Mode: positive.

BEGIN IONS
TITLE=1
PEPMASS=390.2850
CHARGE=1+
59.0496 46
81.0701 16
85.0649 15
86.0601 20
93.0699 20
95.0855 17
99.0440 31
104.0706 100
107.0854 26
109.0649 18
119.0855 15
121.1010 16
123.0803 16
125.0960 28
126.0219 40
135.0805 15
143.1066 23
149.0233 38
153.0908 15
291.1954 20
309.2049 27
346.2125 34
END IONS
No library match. No confident formula. By mass alone: 143.1066 C8H15O2+, 135.0805 C9H11O+, 125.0960 C8H13O+, 123.0803 C8H11O+, 121.1010 C9H13+, 119.0855 C9H11+, 109.0649 C7H9O+, 107.0854 C8H11+, 104.0706 C4H10NO2+, 99.0440 C5H7O2+, 95.0855 C7H11+, 93.0699 C7H9+, 86.0601 C4H8NO+, 85.0649 C5H9O+, 81.0701 C6H9+, 59.0496 C3H7O+. Observed at 2.5 min.

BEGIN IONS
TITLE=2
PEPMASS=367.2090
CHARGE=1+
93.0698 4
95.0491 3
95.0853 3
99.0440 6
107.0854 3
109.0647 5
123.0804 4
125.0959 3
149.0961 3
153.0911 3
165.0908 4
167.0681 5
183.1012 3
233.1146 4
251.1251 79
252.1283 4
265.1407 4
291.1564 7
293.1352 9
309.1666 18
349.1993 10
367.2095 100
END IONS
Likely magnesium adduct ion: MgC16H36O5Cl+. (p = 0.67). Observed at 2.5 min.

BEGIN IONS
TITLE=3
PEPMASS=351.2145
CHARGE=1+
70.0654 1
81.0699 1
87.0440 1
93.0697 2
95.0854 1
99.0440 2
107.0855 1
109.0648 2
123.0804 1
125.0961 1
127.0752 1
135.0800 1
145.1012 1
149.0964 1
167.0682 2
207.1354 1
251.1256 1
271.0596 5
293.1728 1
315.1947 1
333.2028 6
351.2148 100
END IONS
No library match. No confident formula. Mass differences fit 2 H2O to 315.1947. By mass alone: 149.0964 C10H13O+, 145.1012 C11H13+, 135.0800 C9H11O+, 127.0752 C7H11O2+, 125.0961 C8H13O+, 123.0804 C8H11O+, 109.0648 C7H9O+, 107.0855 C8H11+, 99.0440 C5H7O2+, 95.0854 C7H11+, 93.0697 C7H9+, 87.0440 C4H7O2+, 81.0699 C6H9+, 70.0654 C4H8N+. Possible markers: 70.0654 (proline immonium). Observed at 2.5 min.

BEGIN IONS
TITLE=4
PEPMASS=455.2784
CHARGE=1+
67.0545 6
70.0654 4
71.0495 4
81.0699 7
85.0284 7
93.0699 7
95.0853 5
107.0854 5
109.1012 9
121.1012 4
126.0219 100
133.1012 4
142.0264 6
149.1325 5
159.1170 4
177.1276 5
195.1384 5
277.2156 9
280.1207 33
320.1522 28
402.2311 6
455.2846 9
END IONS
Best ion formula, uncertain: C28H39O5+. The call may need more than this one scan. Some main peaks are unassigned, so the spectrum may be mixed. Observed at 2.6 min.

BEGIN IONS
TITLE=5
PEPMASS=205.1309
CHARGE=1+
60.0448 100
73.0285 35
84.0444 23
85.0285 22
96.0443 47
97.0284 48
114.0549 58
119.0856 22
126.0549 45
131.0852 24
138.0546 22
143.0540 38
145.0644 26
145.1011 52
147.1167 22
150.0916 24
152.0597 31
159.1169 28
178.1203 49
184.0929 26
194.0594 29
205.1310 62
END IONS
Best ion formula, uncertain: C10H18N2NaO+. This scan alone may not settle the call. Some main peaks are unassigned, so the spectrum may be mixed. Observed at 2.5 min.

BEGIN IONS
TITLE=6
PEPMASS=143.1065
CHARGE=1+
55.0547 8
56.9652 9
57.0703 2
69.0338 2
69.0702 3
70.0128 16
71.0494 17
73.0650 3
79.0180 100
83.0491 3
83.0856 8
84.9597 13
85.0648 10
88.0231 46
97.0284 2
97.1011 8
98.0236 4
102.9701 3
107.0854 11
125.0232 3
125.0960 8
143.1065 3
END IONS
Ion formula C8H15O2+; adduct and structure open. May be an in-source fragment. Some main peaks are unassigned, so the spectrum may be mixed. Observed at 2.6 min.

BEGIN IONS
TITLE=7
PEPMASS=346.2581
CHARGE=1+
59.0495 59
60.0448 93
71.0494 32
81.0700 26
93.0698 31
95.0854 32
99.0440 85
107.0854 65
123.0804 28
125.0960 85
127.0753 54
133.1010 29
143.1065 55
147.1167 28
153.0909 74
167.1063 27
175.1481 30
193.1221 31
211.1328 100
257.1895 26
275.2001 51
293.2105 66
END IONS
Best ion formula, uncertain: C18H36NO5+. (p = 0.80). Observed at 2.5 min.
Peak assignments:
59.0495 C3H7O+
71.0494 C4H7O+
81.0700 C6H9+
93.0698 C7H9+
95.0854 C7H11+
99.0440 C5H7O2+
107.0854 C8H11+
123.0804 C8H11O+
125.0960 C8H13O+
127.0753 C7H11O2+
133.1010 C10H13+
143.1065 C8H15O2+
147.1167 C11H15+
153.0909 C9H13O2+
167.1063 C10H15O2+
175.1481 C13H19+
257.1895 C18H25O+ (loss of H11NO4)
275.2001 C18H27O2+ (loss of H9NO3)
293.2105 C18H29O3+ (loss of 2 H2O + NH3)

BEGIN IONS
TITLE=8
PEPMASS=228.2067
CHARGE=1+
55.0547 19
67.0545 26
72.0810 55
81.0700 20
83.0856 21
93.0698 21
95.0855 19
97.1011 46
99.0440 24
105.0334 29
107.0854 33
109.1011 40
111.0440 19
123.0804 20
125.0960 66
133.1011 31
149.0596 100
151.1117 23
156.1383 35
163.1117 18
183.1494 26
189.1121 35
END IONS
Ion formula C12H26N3O+; adduct and structure open. This scan alone may not settle the call. (p = 0.94). Observed at 2.5 min.
Peak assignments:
55.0547 C4H7+
67.0545 C5H7+
72.0810 C4H10N+
81.0700 C6H9+
83.0856 C6H11+
93.0698 C7H9+
95.0855 C7H11+
97.1011 C7H13+
105.0334 C7H5O+
107.0854 C8H11+
109.1011 C8H13+
123.0804 C8H11O+
125.0960 C8H13O+
156.1383 C9H18NO+ (loss of C3H8N2)
183.1494 C10H19N2O+ (loss of C2H7N)

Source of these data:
Source given for the study: environmental samples
MS platform: Q Exactive
Preparation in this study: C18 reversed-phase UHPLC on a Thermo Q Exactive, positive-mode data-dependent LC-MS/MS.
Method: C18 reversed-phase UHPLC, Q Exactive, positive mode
Project: EMP 500 Metabolomics
